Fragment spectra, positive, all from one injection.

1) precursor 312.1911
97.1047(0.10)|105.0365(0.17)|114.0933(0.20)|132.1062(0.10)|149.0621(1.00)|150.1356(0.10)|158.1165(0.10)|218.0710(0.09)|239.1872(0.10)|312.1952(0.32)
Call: Precursor loses C6H10O5 to 150.1356. Eluted at 77 s.

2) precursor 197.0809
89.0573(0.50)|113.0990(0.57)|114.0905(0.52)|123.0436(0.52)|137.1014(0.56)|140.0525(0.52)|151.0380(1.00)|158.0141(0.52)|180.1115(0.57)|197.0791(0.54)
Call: Precursor loses C2H6O to 151.0380. Eluted at 78 s.

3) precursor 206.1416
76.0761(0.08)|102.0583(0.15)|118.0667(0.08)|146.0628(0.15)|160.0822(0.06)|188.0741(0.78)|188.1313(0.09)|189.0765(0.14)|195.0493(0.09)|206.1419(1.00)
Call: Precursor loses H2O to 188.1313. Eluted at 50 s.

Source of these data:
Organism or sample type: Homo sapiens
MS platform: maXis
Preparation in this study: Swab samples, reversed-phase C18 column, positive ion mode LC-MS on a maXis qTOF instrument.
Method: C18 column, positive mode, maXis
Material: skin swab, head
Title: Surferbiome Morocco
Keywords: surferbiome, americangut
